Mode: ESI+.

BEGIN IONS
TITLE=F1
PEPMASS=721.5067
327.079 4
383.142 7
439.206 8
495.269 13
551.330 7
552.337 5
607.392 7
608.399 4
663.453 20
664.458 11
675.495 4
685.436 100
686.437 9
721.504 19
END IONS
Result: Ion formula probably C44H70N2O4P+. This ion alone may not settle the call. Much of the strong signal is not assigned to this ion. RT = 10.3 min

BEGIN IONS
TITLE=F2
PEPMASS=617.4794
87.041 4
303.198 5
319.184 3
333.204 100 C20H29O4+
334.212 20 C20H30O4+•
573.370 6
614.478 5
614.549 5
615.480 10
615.581 6
617.476 80 precursor
END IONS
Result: Ion formula probably C38H65O6+. This scan alone may not settle the call. Confidence 0.52. RT = 10.2 min

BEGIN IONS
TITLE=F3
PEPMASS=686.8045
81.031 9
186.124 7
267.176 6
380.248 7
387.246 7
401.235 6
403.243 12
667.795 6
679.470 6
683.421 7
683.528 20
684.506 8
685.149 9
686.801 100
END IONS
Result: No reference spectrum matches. No formula scored well. RT = 10.1 min

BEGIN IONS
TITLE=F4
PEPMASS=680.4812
327.080 28
383.143 25
439.203 56 C26H32O4P+
440.213 17 C26H33O4P+•
447.293 19
495.265 70 C30H40O4P+
496.268 21
551.328 70 C34H48O4P+
552.333 27
607.391 66 C38H56O4P+
608.394 25
663.455 100 C42H64O4P+
664.457 64 C42H65O4P+•
677.405 20
END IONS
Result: Likely Tris(2,4-di-tert-butylphenyl)phosphate, CC(C)(C)c1ccc(OP(=O)(Oc2ccc(C(C)(C)C)cc2C(C)(C)C)Oc2ccc(C(C)(C)C)cc2C(C)(C)C)c(C(C)(C)C)c1 (C42H63O4P, [M+NH4]+). Class: Organic phosphoric acids and derivatives. Confidence 0.78. RT = 10.3 min.
Ranked candidates for C42H63O4P [M+NH4]+: Tris(2,4-di-tert-butylphenyl)phosphate, CC(C)(C)c1ccc(OP(=O)(Oc2ccc(C(C)(C)C)cc2C(C)(C)C)Oc2ccc(C(C)(C)C)cc2C(C)(C)C)c(C(C)(C)C)c1, p=78% | something else, p=22%

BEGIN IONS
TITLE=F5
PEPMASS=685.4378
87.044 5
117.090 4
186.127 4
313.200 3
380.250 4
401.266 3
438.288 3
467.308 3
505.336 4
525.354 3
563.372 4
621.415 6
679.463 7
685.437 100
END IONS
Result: Ion formula probably C42H63NaO4P+. This ion alone may not settle the call. RT = 10.2 min

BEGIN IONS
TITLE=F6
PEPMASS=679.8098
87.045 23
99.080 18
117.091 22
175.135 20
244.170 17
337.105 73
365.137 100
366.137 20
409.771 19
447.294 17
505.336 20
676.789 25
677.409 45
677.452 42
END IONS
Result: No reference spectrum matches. No formula scored well. Low-mass fragments fit 117.091 C6H13O2+, 99.080 C6H11O+. RT = 10.2 min

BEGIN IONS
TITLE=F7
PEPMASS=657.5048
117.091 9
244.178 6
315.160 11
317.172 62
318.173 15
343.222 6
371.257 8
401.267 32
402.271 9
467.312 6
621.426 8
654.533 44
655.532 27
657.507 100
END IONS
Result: Ion formula probably C39H70NaO6+. RT = 10.1 min

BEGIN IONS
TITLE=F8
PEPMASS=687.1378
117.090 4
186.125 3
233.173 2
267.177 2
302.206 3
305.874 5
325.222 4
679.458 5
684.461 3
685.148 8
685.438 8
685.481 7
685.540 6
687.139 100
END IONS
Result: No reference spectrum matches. No formula scored well. RT = 10.2 min

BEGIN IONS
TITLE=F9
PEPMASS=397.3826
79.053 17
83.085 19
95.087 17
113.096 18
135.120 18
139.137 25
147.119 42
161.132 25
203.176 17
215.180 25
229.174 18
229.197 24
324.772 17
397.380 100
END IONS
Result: Ion formula probably C29H49+. Much of the strong signal is not assigned to this ion. RT = 10.2 min

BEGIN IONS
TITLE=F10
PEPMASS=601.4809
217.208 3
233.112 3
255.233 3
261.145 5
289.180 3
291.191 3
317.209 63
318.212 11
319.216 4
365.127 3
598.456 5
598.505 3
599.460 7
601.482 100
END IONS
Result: Ion formula probably C38H65O5+. This scan alone may not settle the call. RT = 10.2 min

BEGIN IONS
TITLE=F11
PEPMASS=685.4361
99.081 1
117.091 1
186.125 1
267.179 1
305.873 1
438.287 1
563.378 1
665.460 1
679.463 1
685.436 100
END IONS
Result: Ion formula probably C42H63NaO4P+. This ion alone may not settle the call. RT = 10.3 min

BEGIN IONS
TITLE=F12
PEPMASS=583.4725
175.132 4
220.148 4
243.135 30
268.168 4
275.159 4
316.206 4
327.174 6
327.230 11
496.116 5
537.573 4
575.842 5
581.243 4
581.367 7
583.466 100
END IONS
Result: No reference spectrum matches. No formula scored well. RT = 10.2 min

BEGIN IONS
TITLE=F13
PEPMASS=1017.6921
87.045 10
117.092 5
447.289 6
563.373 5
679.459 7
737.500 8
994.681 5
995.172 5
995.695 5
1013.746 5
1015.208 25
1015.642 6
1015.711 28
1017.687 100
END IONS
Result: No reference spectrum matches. No formula scored well. Low-mass fragments fit 117.092 C6H13O2+, 87.045 C4H7O2+. RT = 10.2 min

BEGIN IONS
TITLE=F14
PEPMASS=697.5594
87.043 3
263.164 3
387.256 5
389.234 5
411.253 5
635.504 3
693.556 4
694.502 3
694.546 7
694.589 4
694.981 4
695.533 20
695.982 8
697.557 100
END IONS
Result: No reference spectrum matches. No formula scored well. Low-mass fragments fit 87.043 C4H7O2+. RT = 10.1 min

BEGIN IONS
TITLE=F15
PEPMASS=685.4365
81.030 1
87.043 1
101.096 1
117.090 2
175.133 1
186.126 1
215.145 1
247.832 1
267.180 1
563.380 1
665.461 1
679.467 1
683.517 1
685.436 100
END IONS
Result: Ion formula probably C42H63NaO4P+. This ion alone may not settle the call. RT = 10.3 min

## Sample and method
Sample origin: Homo sapiens
Mass spectrometer: maXis
Study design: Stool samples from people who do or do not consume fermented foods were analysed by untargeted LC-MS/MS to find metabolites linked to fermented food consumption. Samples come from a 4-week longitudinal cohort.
Material: feces
Data set: Danone fermentation study
